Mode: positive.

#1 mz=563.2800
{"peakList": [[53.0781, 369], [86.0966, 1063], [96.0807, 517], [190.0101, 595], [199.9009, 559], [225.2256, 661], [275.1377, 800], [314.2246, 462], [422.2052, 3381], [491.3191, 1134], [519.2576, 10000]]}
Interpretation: Small ions: 96.0807 C6H10N+, 86.0966 C5H12N+. tR 280 s.

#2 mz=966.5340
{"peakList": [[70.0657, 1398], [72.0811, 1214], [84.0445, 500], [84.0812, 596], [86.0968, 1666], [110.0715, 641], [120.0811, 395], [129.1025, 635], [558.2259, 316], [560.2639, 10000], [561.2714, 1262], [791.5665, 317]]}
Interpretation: Small ions: 129.1025 C6H13N2O+, 110.0715 C5H8N3+, 86.0968 C5H12N+, 84.0812 C5H10N+, 84.0445 C4H6NO+, 72.0811 C4H10N+, 70.0657 C4H8N+. Often a marker: 86.0968 (leucine or isoleucine immonium); isomers are possible. tR 276 s.

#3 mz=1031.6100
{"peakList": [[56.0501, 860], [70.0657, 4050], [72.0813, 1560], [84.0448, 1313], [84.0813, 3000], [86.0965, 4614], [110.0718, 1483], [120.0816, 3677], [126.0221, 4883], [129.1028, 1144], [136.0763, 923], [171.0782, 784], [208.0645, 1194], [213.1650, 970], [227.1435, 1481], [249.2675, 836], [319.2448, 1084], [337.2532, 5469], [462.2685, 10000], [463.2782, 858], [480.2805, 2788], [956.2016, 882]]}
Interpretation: Small ions: 136.0763 C8H10NO+, 129.1028 C6H13N2O+, 86.0965 C5H12N+, 84.0813 C5H10N+, 84.0448 C4H6NO+, 72.0813 C4H10N+, 70.0657 C4H8N+, 56.0501 C3H6N+. Often a marker: 86.0965 (leucine or isoleucine immonium), 84.0813 (lysine or pipecolate immonium), 70.0657 (proline immonium); isomers are possible. tR 282 s.

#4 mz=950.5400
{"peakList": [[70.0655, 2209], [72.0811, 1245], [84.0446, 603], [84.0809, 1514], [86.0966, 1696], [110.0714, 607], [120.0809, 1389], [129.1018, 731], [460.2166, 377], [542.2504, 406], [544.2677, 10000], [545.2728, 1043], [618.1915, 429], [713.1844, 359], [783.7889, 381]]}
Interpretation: Small ions: 120.0809 C8H10N+, 110.0714 C5H8N3+, 86.0966 C5H12N+, 84.0809 C5H10N+, 84.0446 C4H6NO+, 72.0811 C4H10N+, 70.0655 C4H8N+. Often a marker: 86.0966 (leucine or isoleucine immonium), 84.0809 (lysine or pipecolate immonium), 70.0655 (proline immonium); isomers are possible. tR 281 s.

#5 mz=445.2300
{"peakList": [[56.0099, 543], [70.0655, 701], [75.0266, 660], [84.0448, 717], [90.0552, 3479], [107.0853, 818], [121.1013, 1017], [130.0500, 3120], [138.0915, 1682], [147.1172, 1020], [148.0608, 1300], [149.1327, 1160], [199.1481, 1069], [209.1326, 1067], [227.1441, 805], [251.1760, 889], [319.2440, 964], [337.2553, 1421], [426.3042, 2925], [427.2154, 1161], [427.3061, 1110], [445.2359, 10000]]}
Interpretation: Small ions: 149.1327 C11H17+, 148.0608 C5H10NO4+, 147.1172 C11H15+, 138.0915 C8H12NO+, 130.0500 C5H8NO3+, 121.1013 C9H13+, 107.0853 C8H11+, 90.0552 C3H8NO2+, 84.0448 C4H6NO+, 70.0655 C4H8N+. Often a marker: 84.0448 (glutamate or glutamine fragment), 70.0655 (proline immonium); isomers are possible. tR 283 s.

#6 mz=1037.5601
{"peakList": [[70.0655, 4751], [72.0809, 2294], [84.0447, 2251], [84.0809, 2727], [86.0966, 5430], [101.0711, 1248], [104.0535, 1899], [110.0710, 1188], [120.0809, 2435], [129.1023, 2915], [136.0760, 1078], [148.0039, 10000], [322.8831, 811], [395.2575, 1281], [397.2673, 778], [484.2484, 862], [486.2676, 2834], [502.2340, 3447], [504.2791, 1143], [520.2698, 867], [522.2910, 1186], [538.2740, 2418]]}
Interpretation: Small ions: 136.0760 C8H10NO+, 129.1023 C6H13N2O+, 120.0809 C8H10N+, 110.0710 C5H8N3+, 101.0711 C4H9N2O+, 86.0966 C5H12N+, 84.0809 C5H10N+, 84.0447 C4H6NO+, 72.0809 C4H10N+, 70.0655 C4H8N+. Often a marker: 120.0809 (phenylalanine immonium), 86.0966 (leucine or isoleucine immonium), 84.0809 (lysine or pipecolate immonium); isomers are possible. tR 280 s.

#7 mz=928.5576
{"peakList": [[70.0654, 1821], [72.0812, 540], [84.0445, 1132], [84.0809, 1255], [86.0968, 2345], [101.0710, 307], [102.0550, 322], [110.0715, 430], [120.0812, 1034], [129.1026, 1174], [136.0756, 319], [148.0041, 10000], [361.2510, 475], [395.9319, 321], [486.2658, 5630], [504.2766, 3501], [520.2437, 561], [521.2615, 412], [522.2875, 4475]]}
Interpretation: Small ions: 129.1026 C6H13N2O+, 120.0812 C8H10N+, 86.0968 C5H12N+, 84.0809 C5H10N+, 84.0445 C4H6NO+, 72.0812 C4H10N+, 70.0654 C4H8N+. Often a marker: 86.0968 (leucine or isoleucine immonium), 70.0654 (proline immonium); isomers are possible. tR 275 s.

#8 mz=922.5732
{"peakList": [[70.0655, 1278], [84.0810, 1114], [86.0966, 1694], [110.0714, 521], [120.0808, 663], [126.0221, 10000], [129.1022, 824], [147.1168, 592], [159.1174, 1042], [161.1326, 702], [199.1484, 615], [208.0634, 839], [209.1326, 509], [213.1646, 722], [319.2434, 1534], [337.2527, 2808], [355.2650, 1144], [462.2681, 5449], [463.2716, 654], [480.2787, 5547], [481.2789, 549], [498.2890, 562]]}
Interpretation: Small ions: 161.1326 C12H17+, 159.1174 C12H15+, 147.1168 C11H15+, 129.1022 C6H13N2O+, 120.0808 C8H10N+, 110.0714 C5H8N3+, 86.0966 C5H12N+, 84.0810 C5H10N+, 70.0655 C4H8N+. Often a marker: 86.0966 (leucine or isoleucine immonium); isomers are possible. tR 274 s.

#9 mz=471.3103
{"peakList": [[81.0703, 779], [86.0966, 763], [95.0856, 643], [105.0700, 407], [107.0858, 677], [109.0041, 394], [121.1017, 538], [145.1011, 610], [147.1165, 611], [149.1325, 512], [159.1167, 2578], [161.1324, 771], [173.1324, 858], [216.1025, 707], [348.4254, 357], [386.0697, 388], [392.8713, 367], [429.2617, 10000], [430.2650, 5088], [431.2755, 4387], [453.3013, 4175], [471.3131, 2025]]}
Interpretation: Ion formula probably C29H43O5+. This scan alone may not settle the call. tR 286 s.

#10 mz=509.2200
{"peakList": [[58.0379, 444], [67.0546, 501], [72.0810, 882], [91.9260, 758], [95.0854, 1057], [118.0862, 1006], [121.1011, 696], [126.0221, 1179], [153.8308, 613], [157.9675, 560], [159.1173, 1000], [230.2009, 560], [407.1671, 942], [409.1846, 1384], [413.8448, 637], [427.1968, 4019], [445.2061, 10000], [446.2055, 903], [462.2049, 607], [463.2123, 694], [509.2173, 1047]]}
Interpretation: Small ions: 159.1173 C12H15+, 121.1011 C9H13+, 118.0862 C5H12NO2+, 95.0854 C7H11+, 72.0810 C4H10N+, 67.0546 C5H7+. tR 281 s.

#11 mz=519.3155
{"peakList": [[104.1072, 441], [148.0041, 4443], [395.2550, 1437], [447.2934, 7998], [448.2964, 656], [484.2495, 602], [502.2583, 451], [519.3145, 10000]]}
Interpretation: Tentatively CCCCCCCOCCOCCOCCOCCOCCOCCOCCOCCC(=O)O (C24H48O10, [M+Na]+). This scan alone may not settle the call. Estimated probability 0.58. tR 278 s.
Candidates for C24H48O10 [M+Na]+, with the chance of each: CCCCCCCOCCOCCOCCOCCOCCOCCOCCOCCC(=O)O (0.58); something else (0.42)
Assigned peaks: 447.2934 C21H44NaO8+ (loss of C3H4O2); 519.3145 C24H48NaO10+ precursor

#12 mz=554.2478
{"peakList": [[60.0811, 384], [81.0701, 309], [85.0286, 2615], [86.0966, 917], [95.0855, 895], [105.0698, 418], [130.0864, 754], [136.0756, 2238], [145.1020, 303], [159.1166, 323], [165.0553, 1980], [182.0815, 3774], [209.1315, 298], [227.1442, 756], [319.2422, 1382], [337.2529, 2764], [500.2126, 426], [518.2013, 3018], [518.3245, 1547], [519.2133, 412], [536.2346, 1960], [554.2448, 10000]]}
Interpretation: Small ions: 159.1166 C12H15+, 145.1020 C11H13+, 136.0756 C8H10NO+, 130.0864 C6H12NO2+, 105.0698 C8H9+, 95.0855 C7H11+, 86.0966 C5H12N+, 85.0286 C4H5O2+, 81.0701 C6H9+, 60.0811 C3H10N+. Often a marker: 136.0756 (tyrosine immonium), 86.0966 (leucine or isoleucine immonium), 85.0286 (the acylcarnitine marker); isomers are possible. Tentative formulas, best first: C27H37N3NaO8+, score 0.44. tR 280 s.

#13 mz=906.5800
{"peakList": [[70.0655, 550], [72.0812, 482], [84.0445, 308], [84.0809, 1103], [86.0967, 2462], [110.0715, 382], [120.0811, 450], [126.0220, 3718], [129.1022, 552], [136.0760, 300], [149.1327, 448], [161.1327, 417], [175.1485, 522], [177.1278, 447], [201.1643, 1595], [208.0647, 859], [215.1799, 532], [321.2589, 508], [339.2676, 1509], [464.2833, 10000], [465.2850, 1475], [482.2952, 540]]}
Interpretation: Small ions: 129.1022 C6H13N2O+, 86.0967 C5H12N+, 84.0809 C5H10N+, 70.0655 C4H8N+. Often a marker: 86.0967 (leucine or isoleucine immonium); isomers are possible. tR 275 s.

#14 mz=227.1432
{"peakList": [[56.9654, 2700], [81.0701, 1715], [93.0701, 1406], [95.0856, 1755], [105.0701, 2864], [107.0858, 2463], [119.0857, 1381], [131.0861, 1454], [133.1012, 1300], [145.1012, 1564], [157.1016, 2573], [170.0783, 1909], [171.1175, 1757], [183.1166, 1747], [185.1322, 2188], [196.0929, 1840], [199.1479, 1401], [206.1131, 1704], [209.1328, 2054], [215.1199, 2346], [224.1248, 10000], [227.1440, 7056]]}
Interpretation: Ion formula C16H19O+; adduct and structure open. This scan alone may not settle the call. Estimated probability 0.95. tR 288 s.
Assigned peaks: 81.0701 C6H9+; 93.0701 C7H9+; 95.0856 C7H11+; 105.0701 C8H9+; 107.0858 C8H11+; 119.0857 C9H11+; 131.0861 C10H11+ (loss of C6H8O); 133.1012 C10H13+ (loss of C6H6O); 145.1012 C11H13+ (loss of C5H6O); 157.1016 C12H13+ (loss of C4H6O); 171.1175 C13H15+ (loss of C3H4O); 183.1166 C14H15+ (loss of C2H4O); 185.1322 C14H17+ (loss of C2H2O); 199.1479 C15H19+ (loss of CO); 209.1328 C16H17+ (loss of H2O); 227.1440 C16H19O+ precursor

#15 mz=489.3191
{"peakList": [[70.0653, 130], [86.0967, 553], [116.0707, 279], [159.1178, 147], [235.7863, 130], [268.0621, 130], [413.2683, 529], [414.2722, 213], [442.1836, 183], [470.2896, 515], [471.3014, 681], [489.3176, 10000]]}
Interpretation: Small ions: 116.0707 C5H10NO2+, 86.0967 C5H12N+, 70.0653 C4H8N+. Often a marker: 86.0967 (leucine or isoleucine immonium), 70.0653 (proline immonium); isomers are possible. tR 277 s.

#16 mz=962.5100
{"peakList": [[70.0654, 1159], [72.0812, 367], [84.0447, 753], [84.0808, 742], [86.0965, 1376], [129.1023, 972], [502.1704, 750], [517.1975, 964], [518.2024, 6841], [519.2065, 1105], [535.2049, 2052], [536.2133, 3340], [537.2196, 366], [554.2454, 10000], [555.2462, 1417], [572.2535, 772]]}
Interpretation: Small ions: 129.1023 C6H13N2O+, 86.0965 C5H12N+, 84.0808 C5H10N+, 84.0447 C4H6NO+, 70.0654 C4H8N+. tR 277 s.

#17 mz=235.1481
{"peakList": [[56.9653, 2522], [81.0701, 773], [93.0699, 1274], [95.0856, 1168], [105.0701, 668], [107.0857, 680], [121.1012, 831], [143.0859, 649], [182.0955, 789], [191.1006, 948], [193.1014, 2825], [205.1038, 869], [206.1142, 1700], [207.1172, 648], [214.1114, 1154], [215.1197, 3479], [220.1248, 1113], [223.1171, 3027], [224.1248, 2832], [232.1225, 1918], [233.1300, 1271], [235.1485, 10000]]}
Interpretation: Mass differences fit C3H6 to 193.1014. Small ions: 143.0859 C11H11+, 105.0701 C8H9+. tR 275 s.

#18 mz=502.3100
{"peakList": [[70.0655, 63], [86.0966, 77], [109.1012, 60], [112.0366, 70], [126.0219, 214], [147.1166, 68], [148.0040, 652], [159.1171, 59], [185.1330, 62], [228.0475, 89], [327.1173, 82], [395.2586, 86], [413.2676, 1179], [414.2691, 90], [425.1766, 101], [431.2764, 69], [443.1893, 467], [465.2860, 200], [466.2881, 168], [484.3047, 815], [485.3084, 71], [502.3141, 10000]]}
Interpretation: Mass differences fit 2 H2O to 466.2881. Small ions: 159.1171 C12H15+, 147.1166 C11H15+, 109.1012 C8H13+, 86.0966 C5H12N+, 70.0655 C4H8N+. tR 274 s.

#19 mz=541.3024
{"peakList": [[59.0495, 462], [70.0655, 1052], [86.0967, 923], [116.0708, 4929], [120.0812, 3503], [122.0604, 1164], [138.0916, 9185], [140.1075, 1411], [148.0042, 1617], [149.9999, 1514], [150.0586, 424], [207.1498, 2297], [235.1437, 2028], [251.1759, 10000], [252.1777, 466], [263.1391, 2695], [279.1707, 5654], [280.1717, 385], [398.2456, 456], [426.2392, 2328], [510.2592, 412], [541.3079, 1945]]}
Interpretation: Likely formula C29H40N4O6 ([M+H]+, ion C29H41N4O6+). Estimated probability 0.74. tR 280 s.
Assigned peaks: 59.0495 C3H7O+; 70.0655 C4H8N+; 86.0967 C5H12N+; 116.0708 C5H10NO2+; 120.0812 C8H10N+; 122.0604 C7H8NO+; 138.0916 C8H12NO+; 140.1075 C8H14NO+; 207.1498 C12H19N2O+; 235.1437 C13H19N2O2+; 251.1759 C14H23N2O2+; 263.1391 C14H19N2O3+; 279.1707 C15H23N2O3+; 426.2392 C24H32N3O4+; 510.2592 C28H36N3O6+ (loss of CH5N); 541.3079 C29H41N4O6+ precursor

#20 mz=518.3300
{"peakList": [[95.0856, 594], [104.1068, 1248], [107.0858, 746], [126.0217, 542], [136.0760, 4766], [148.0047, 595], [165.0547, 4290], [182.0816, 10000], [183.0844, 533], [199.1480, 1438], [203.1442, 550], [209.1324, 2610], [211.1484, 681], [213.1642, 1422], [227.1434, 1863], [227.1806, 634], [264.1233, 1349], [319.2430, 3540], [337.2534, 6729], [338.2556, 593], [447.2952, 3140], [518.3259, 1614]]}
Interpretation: Tentative formulas, best first: C30H48NO4S+, score 0.82. If C30H48NO4S+: assigned ions: 337.2534 C24H33O+, 319.2430 C24H31+, 264.1233 C14H18NO4+, 227.1806 C17H23+, 227.1434 C16H19O+, 213.1642 C16H21+, 211.1484 C16H19+, 209.1324 C16H17+, 203.1442 C14H19O+, 199.1480 C15H19+, 182.0816 C9H12NO3+, 165.0547 C9H9O3+, 136.0760 C8H10NO+, 126.0217 C2H8NO3S+, 107.0858 C8H11+, 104.1068 C5H14NO+, 95.0856 C7H11+. tR 282 s.

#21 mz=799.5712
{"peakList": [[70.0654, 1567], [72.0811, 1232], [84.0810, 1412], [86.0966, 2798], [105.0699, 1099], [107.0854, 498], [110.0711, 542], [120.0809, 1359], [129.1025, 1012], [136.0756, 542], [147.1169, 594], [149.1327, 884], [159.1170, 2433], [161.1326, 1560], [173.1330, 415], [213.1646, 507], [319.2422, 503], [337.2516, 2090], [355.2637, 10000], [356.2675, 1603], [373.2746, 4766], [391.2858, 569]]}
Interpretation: Small ions: 161.1326 C12H17+, 159.1170 C12H15+, 149.1327 C11H17+, 147.1169 C11H15+, 136.0756 C8H10NO+, 129.1025 C6H13N2O+, 120.0809 C8H10N+, 110.0711 C5H8N3+, 105.0699 C8H9+, 86.0966 C5H12N+, 84.0810 C5H10N+, 72.0811 C4H10N+, 70.0654 C4H8N+. Often a marker: 86.0966 (leucine or isoleucine immonium), 70.0654 (proline immonium); isomers are possible. tR 279 s.

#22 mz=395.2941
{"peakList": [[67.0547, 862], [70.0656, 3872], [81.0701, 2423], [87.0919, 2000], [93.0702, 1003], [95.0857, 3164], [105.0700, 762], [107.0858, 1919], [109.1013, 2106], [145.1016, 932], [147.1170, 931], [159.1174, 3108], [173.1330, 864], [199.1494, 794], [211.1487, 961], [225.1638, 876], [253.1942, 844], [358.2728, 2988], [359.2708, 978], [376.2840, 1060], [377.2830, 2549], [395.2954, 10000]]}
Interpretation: Mass differences fit H2O to 377.2830. Small ions: 173.1330 C13H17+, 159.1174 C12H15+, 147.1170 C11H15+, 145.1016 C11H13+, 109.1013 C8H13+, 107.0858 C8H11+, 105.0700 C8H9+, 95.0857 C7H11+, 93.0702 C7H9+, 87.0919 C4H11N2+, 81.0701 C6H9+, 70.0656 C4H8N+, 67.0547 C5H7+. Often a marker: 70.0656 (proline immonium); isomers are possible. tR 276 s.

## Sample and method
Source: Mus musculus
MS platform: Q Exactive
Study design: Mice received a single intraperitoneal dose of ampicillin, vancomycin or PBS control, and gut and other organ samples were collected 1 or 6 days later. The study examines how antibiotics alter the metabolome across body sites. These plates cover gut samples.
Method: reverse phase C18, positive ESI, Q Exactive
Extract: methanol-water (1:1)
Material: ileum
Study: ABX 3D Mouse Plates 1-16
MassIVE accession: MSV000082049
